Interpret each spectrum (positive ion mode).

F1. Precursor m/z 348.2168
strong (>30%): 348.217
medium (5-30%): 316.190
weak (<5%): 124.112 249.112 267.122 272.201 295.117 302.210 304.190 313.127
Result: Low-mass fragments fit 124.112 C8H14N+. Retention time: 4.7 min.

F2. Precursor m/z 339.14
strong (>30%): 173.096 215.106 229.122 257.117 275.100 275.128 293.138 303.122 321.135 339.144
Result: Reads as calcium adduct ion (CaC17H28O2Cl+). Retention time: 4.7 min.

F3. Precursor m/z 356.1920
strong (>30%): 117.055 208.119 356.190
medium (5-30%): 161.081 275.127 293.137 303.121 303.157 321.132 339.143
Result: Low-mass fragments fit 161.081 C7H13O4+, 117.055 C5H9O3+. Retention time: 4.7 min.

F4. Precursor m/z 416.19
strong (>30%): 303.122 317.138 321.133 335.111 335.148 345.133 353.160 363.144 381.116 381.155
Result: Unknown. Retention time: 4.7 min.

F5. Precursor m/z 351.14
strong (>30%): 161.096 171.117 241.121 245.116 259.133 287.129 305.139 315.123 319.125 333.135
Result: Reads as calcium adduct ion (CaC16H27N2O2S+). Retention time: 4.7 min.

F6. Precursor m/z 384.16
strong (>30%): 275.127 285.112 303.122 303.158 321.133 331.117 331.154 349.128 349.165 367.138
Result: Reads as calcium adduct ion (CaC13H32N2O6S+). Retention time: 4.8 min.

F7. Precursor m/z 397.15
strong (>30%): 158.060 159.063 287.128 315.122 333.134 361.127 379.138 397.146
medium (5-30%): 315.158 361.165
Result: Not annotated. Retention time: 4.8 min.

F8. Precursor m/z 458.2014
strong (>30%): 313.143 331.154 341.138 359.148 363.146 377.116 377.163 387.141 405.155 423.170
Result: No annotation. Retention time: 4.8 min.
